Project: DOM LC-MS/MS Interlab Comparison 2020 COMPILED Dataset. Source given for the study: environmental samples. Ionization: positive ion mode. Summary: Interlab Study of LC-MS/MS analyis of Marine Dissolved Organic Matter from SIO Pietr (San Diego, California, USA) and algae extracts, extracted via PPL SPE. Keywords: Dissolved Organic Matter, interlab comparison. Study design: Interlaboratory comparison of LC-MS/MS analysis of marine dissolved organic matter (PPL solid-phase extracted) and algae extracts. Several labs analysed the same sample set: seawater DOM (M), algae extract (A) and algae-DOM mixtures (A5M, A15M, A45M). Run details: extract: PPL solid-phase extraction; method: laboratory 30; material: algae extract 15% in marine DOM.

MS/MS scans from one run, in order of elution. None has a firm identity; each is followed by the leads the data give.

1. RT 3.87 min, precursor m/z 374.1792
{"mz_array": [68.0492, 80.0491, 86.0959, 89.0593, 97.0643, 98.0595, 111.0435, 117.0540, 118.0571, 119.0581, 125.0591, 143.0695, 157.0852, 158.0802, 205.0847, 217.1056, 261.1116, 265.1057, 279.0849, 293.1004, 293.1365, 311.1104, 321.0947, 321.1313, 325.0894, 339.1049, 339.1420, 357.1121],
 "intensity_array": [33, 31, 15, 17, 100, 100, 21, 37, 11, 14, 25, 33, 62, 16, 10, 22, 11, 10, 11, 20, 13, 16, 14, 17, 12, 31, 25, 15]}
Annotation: Ion formula probably C17H28NO8+.
Peaks: 89.0593 C4H9O2+; 97.0643 C6H9O+; 111.0435 C6H7O2+; 117.0540 C5H9O3+; 125.0591 C7H9O2+; 143.0695 C7H11O3+; 157.0852 C8H13O3+; 158.0802 C7H12NO3+; 205.0847 C12H13O3+; 217.1056 C10H17O5+; 261.1116 C15H17O4+; 265.1057 C14H17O5+; 279.0849 C14H15O6+ loss of C3H13NO2; 293.1004 C15H17O6+ loss of C2H11NO2; 293.1365 C16H21O5+ loss of CH7NO3; 311.1104 C15H19O7+ loss of C2H9NO; 321.1313 C17H21O6+ loss of 2 H2O + NH3; 339.1420 C17H23O7+ loss of H2O + NH3

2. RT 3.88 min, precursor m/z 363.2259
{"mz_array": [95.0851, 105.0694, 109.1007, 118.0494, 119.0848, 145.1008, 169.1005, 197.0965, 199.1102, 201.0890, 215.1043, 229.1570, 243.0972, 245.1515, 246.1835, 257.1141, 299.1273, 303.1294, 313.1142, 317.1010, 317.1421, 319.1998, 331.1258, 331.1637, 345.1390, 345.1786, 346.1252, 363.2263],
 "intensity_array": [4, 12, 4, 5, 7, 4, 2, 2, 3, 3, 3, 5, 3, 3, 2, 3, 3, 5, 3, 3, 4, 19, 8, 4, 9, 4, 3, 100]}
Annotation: Ion formula probably C20H31N2O4+. A better scan would help confirm this.
Peaks: 95.0851 C7H11+; 105.0694 C8H9+; 109.1007 C8H13+; 118.0494 C4H8NO3+; 119.0848 C9H11+; 145.1008 C11H13+; 169.1005 C13H13+; 199.1102 C14H15O+; 201.0890 C13H13O2+; 229.1570 C16H21O+; 245.1515 C16H21O2+; 246.1835 C16H24NO+; 319.1998 C18H27N2O3+ loss of C2H4O; 363.2263 precursor

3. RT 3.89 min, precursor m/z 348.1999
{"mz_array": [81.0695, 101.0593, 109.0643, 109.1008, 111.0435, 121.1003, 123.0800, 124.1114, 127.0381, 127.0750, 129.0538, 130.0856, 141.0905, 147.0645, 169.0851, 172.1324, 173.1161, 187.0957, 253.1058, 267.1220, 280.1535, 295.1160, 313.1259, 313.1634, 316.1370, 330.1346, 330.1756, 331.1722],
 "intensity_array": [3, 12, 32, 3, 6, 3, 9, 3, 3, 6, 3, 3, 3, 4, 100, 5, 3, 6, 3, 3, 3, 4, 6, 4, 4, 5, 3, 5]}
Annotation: Likely formula C16H26O7 ([M+NH4]+, ion C16H30NO7+).
Peaks: 101.0593 C5H9O2+; 109.0643 C7H9O+; 111.0435 C6H7O2+; 123.0800 C8H11O+; 127.0750 C7H11O2+; 147.0645 C6H11O4+; 169.0851 C9H13O3+; 172.1324 C9H18NO2+; 187.0957 C9H15O4+; 313.1634 C16H25O6+ loss of H2O + NH3

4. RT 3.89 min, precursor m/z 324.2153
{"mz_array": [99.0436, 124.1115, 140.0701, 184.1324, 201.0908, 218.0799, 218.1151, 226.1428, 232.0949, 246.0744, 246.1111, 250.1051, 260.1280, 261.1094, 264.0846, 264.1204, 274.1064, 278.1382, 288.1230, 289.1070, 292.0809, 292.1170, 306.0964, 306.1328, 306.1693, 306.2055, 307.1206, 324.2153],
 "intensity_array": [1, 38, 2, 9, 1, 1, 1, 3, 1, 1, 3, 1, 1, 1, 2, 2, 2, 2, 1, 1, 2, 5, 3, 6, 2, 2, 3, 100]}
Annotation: Likely formula C18H29NO4 ([M+H]+, ion C18H30NO4+).
Peaks: 124.1115 C8H14N+; 140.0701 C7H10NO2+; 184.1324 C10H18NO2+; 226.1428 C12H20NO3+ loss of C6H10O; 306.2055 C18H28NO3+ loss of H2O; 324.2153 precursor

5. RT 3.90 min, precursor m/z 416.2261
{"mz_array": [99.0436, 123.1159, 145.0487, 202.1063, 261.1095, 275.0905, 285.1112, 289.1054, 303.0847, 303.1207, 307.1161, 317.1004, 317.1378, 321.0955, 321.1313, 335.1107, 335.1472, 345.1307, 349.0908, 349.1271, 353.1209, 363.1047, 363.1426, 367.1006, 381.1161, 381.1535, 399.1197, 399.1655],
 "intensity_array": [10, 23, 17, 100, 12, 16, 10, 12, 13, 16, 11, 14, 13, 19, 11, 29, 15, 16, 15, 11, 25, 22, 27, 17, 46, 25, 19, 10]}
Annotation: Ion formula probably C20H34NO8+. A better scan would help confirm this. Some main peaks are unassigned, so the spectrum may be mixed.

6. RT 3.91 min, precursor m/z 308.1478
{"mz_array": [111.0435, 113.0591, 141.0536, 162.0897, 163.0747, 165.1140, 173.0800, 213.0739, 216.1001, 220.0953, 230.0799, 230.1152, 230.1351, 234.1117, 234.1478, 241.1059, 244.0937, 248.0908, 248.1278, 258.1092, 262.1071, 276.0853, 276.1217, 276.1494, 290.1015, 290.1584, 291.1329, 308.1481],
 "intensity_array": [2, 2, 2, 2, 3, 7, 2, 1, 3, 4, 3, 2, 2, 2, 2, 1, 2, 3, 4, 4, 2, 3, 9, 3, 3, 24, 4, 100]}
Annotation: Composition C16H22NO5+; not identified further.

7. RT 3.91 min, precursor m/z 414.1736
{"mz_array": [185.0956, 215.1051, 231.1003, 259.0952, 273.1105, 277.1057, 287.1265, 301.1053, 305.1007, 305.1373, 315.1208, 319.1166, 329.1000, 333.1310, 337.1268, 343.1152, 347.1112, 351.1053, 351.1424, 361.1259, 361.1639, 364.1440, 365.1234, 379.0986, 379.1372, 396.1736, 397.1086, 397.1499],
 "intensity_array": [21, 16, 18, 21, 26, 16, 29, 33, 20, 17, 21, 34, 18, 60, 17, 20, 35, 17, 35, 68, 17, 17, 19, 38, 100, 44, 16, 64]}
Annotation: Mass differences fit H2O + NH3 to 379.1372.

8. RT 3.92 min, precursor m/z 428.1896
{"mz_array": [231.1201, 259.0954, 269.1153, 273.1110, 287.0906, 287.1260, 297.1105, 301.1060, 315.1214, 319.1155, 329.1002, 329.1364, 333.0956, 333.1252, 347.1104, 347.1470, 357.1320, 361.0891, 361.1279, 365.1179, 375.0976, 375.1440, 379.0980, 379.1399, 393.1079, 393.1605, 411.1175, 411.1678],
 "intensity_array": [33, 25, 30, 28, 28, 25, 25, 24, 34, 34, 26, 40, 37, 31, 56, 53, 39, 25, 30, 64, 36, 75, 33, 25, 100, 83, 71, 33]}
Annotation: Ion formula probably C20H30NO9+. Another ion of the same compound would help confirm this.
